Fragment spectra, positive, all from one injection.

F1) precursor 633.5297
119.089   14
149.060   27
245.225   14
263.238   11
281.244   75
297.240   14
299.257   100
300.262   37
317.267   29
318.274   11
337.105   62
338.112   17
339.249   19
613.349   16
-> Composition C36H73O8+; not identified further. A better scan would help confirm this. RT = 329 s

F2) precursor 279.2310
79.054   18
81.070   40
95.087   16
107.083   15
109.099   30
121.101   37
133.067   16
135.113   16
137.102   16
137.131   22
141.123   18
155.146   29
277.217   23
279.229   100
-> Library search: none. Formula: undetermined. Small ions: 121.101 C9H13+, 81.070 C6H9+, 79.054 C6H7+. RT = 331 s

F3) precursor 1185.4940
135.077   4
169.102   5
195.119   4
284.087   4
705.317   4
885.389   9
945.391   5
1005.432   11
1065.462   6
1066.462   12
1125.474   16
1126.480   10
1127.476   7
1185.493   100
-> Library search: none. Formula: undetermined. Precursor loses C2H4O2 to 1125.474, C6H12O6 to 1005.432. RT = 331 s

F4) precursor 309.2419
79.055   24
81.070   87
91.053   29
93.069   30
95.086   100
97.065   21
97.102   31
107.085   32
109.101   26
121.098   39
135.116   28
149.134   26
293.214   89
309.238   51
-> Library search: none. Formula: undetermined. Small ions: 135.116 C10H15+, 109.101 C8H13+, 107.085 C8H11+, 97.065 C6H9O+, 95.086 C7H11+, 93.069 C7H9+, 81.070 C6H9+. RT = 332 s

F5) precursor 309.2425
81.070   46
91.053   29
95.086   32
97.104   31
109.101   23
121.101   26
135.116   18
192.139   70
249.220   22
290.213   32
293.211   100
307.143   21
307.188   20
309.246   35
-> Best ion formula, uncertain: C19H33O3+. RT = 333 s

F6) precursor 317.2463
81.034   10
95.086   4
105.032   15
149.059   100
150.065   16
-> Composition C21H33O2+; not identified further. A better scan would help confirm this. RT = 335 s.
Peak formulas, by exact mass: 149.059 = C9H9O2+; 81.034 = C5H5O+

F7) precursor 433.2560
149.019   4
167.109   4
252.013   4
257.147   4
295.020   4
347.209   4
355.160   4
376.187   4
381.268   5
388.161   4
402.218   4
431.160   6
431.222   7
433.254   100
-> Best ion formula, uncertain: C23H38NaO6+. A better scan would help confirm this. RT = 337 s

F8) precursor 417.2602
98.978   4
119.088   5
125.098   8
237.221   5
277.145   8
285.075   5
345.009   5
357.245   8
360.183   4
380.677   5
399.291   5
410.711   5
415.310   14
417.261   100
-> Best ion formula, uncertain: C23H38NaO5+. A better scan would help confirm this. RT = 337 s

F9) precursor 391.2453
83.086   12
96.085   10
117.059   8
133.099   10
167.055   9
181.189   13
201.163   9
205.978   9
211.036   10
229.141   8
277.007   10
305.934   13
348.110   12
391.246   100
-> Best ion formula, uncertain: C21H36NaO5+. A better scan would help confirm this. RT = 339 s

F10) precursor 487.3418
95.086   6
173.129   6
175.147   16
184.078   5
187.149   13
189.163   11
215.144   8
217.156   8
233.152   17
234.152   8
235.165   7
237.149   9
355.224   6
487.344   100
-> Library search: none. Formula: undetermined. RT = 340 s

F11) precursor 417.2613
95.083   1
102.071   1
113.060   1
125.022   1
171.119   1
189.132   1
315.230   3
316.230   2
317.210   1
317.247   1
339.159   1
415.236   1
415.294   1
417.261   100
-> Best ion formula, uncertain: C23H38NaO5+. A better scan would help confirm this. RT = 343 s

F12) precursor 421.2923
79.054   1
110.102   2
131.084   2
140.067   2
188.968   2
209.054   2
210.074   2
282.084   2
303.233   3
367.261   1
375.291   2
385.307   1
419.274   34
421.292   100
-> Best ion formula, uncertain: C25H41O5+. A better scan would help confirm this. RT = 344 s

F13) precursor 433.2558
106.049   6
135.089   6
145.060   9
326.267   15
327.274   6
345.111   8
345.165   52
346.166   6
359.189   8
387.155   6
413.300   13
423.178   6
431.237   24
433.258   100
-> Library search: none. Formula candidates: C20H37N2O8+ 0.10. Small ions: 145.060 C5H9N2O3+, 106.049 C3H8NO3+. RT = 345 s

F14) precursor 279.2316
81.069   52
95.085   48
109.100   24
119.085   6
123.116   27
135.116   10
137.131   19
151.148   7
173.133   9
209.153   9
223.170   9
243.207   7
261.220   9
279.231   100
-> Probably FA 18:3, C18H30O2, as [M+H]+. RT = 346 s.
Peak formulas, by exact mass: 279.231 = C18H31O2+ precursor; 261.220 = C18H29O+ (H2O lost); 223.170 = C14H23O2+ (C4H8 lost); 209.153 = C13H21O2+ (C5H10 lost); 151.148 = C11H19+; 137.131 = C10H17+; 135.116 = C10H15+; 123.116 = C9H15+; 119.085 = C9H11+; 109.100 = C8H13+; 95.085 = C7H11+; 81.069 = C6H9+

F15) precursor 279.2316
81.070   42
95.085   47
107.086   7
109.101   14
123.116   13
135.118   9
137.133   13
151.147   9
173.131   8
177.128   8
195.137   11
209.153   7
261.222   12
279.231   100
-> Probably FA 18:3, C18H30O2, as [M+H]+. RT = 347 s.
Peak formulas, by exact mass: 279.231 = C18H31O2+ precursor; 209.153 = C13H21O2+ (C5H10 lost); 195.137 = C12H19O2+ (C6H12 lost); 177.128 = C12H17O+; 151.147 = C11H19+; 137.133 = C10H17+; 123.116 = C9H15+; 109.101 = C8H13+; 107.086 = C8H11+; 95.085 = C7H11+; 81.070 = C6H9+

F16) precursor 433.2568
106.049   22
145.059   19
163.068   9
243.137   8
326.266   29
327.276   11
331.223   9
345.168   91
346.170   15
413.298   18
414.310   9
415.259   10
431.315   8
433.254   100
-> Best ion formula, uncertain: C23H38NaO6+. A better scan would help confirm this. RT = 347 s

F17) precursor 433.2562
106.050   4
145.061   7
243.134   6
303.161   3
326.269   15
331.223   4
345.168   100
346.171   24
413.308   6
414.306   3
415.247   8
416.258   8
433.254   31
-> Best ion formula, uncertain: C23H38NaO6+. A better scan would help confirm this. RT = 348 s.
Peak formulas, by exact mass: 433.254 = C23H38NaO6+ precursor; 345.168 = C18H26NaO5+ (C5H12O lost); 331.223 = C19H32NaO3+; 243.134 = C14H20NaO2+

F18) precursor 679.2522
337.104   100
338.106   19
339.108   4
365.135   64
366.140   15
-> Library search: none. Formula candidates: C26H44N2NaO17+ 0.11. RT = 350 s

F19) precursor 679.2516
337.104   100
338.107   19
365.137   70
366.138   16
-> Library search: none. Formula candidates: C26H44N2NaO17+ 0.09. RT = 350 s

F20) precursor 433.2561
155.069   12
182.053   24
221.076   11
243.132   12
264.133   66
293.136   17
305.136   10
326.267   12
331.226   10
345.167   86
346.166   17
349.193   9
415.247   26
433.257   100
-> Best ion formula, uncertain: C23H38NaO6+. A better scan would help confirm this. RT = 351 s.
Peak formulas, by exact mass: 433.257 = C23H38NaO6+ precursor; 345.167 = C18H26NaO5+ (C5H12O lost); 331.226 = C21H31O3+; 305.136 = C15H22NaO5+; 293.136 = C14H22NaO5+

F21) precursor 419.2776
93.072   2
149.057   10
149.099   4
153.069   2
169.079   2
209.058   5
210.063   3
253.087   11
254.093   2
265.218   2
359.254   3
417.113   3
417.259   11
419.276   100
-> Best ion formula, uncertain: C25H39O5+. A better scan would help confirm this. RT = 351 s

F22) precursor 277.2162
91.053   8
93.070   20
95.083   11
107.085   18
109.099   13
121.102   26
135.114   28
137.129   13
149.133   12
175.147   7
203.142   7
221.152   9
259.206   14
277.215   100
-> Composition C18H29O2+; not identified further. RT = 351 s.
Peak formulas, by exact mass: 277.215 = C18H29O2+ precursor; 221.152 = C14H21O2+ (C4H8 lost); 203.142 = C14H19O+ (C4H10O lost); 175.147 = C13H19+; 149.133 = C11H17+; 121.102 = C9H13+; 107.085 = C8H11+; 93.070 = C7H9+; 91.053 = C7H7+

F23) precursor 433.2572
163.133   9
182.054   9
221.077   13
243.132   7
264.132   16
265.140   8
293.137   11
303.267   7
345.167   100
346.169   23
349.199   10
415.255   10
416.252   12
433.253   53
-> Best ion formula, uncertain: C23H38NaO6+. A better scan would help confirm this. RT = 352 s.
Peak formulas, by exact mass: 433.253 = C23H38NaO6+ precursor; 416.252 = C23H37NaO5+•; 345.167 = C18H26NaO5+ (C5H12O lost); 303.267 = C21H35O+; 293.137 = C16H21O5+; 265.140 = C13H22NaO4+; 163.133 = C8H19O3+

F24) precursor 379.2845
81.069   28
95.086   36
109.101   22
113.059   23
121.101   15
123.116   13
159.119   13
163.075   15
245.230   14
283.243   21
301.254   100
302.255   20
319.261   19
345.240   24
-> C23H39O4+; most likely C23H38O4 as [M+H]+. No structure assigned. RT = 354 s.
Candidates for C23H38O4 [M+H]+, with the chance of each: Persenone A, CCCCCC=CCC=CCCCCCC=CC(=O)CC(O)COC(C)=O 10%; none of these 90%
Peak formulas, by exact mass: 345.240 = C22H33O3+ (CH6O lost); 319.261 = C21H35O2+ (C2H4O2 lost); 283.243 = C21H31+ (C2H8O4 lost); 163.075 = C10H11O2+; 123.116 = C9H15+; 121.101 = C9H13+; 113.059 = C6H9O2+; 109.101 = C8H13+; 95.086 = C7H11+; 81.069 = C6H9+

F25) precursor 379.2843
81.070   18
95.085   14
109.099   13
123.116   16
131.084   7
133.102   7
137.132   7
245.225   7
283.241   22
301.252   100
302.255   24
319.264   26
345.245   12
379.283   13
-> C23H39O4+; most likely C23H38O4 as [M+H]+. No structure assigned. RT = 355 s.
Candidates for C23H38O4 [M+H]+, with the chance of each: Persenone A, CCCCCC=CCC=CCCCCCC=CC(=O)CC(O)COC(C)=O 10%; none of these 90%
Peak formulas, by exact mass: 379.283 = C23H39O4+ precursor; 301.252 = C21H33O+ (C2H6O3 lost); 283.241 = C21H31+ (C2H8O4 lost); 245.225 = C18H29+; 137.132 = C10H17+; 123.116 = C9H15+; 95.085 = C7H11+; 81.070 = C6H9+

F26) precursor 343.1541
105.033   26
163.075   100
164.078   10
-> Likely Di(propylene glycol) dibenzoate, CC(COCC(C)OC(=O)c1ccccc1)OC(=O)c1ccccc1 or a close isomer (C20H22O5, [M+H]+). Likely class: Benzene and substituted derivatives. RT = 356 s.
Candidates for C20H22O5 [M+H]+, with the chance of each: Di(propylene glycol) dibenzoate, CC(COCC(C)OC(=O)c1ccccc1)OC(=O)c1ccccc1 34%; 2-(2-benzoyloxypropoxy)propyl benzoate, CC(COC(=O)c1ccccc1)OCC(C)OC(=O)c1ccccc1 11%; 3-(3-benzoyloxypropoxy)propyl benzoate, O=C(OCCCOCCCOC(=O)c1ccccc1)c1ccccc1 10%; 2-(1-benzoyloxypropan-2-yloxy)propyl benzoate, CC(COC(=O)c1ccccc1)OC(C)COC(=O)c1ccccc1 9%; none of these 36%
Peak formulas, by exact mass: 163.075 = C10H11O2+; 105.033 = C7H5O+

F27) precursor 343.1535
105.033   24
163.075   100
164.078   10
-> Likely Di(propylene glycol) dibenzoate, CC(COCC(C)OC(=O)c1ccccc1)OC(=O)c1ccccc1 or a close isomer (C20H22O5, [M+H]+). RT = 359 s.
Candidates for C20H22O5 [M+H]+, with the chance of each: Di(propylene glycol) dibenzoate, CC(COCC(C)OC(=O)c1ccccc1)OC(=O)c1ccccc1 34%; 2-(2-benzoyloxypropoxy)propyl benzoate, CC(COC(=O)c1ccccc1)OCC(C)OC(=O)c1ccccc1 11%; 3-(3-benzoyloxypropoxy)propyl benzoate, O=C(OCCCOCCCOC(=O)c1ccccc1)c1ccccc1 10%; 2-(1-benzoyloxypropan-2-yloxy)propyl benzoate, CC(COC(=O)c1ccccc1)OC(C)COC(=O)c1ccccc1 9%; none of these 36%
Peak formulas, by exact mass: 163.075 = C10H11O2+; 105.033 = C7H5O+

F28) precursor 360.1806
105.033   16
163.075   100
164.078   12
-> [M+NH4]+ of C20H22O5; best candidate, uncertain: Di(propylene glycol) dibenzoate, CC(COCC(C)OC(=O)c1ccccc1)OC(=O)c1ccccc1. Likely class: Benzene and substituted derivatives. RT = 360 s.
Candidates for C20H22O5 [M+NH4]+, with the chance of each: Di(propylene glycol) dibenzoate, CC(COCC(C)OC(=O)c1ccccc1)OC(=O)c1ccccc1 51%; 2-(2-benzoyloxypropoxy)propyl benzoate, CC(COC(=O)c1ccccc1)OCC(C)OC(=O)c1ccccc1 14%; 2-(1-benzoyloxypropan-2-yloxy)propyl benzoate, CC(COC(=O)c1ccccc1)OC(C)COC(=O)c1ccccc1 6%; 3-(3-benzoyloxypropoxy)propyl benzoate, O=C(OCCCOCCCOC(=O)c1ccccc1)c1ccccc1 4%; none of these 25%
Peak formulas, by exact mass: 163.075 = C10H11O2+; 105.033 = C7H5O+

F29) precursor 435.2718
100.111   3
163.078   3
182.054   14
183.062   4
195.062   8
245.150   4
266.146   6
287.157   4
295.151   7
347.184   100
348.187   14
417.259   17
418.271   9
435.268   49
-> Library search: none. Formula candidates: C23H40NaO6+ 0.12. Precursor loses H2O to 417.259. RT = 360 s

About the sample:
Species: Homo sapiens
Instrument: maXis
Material: feces
Title: Danone fermentation study
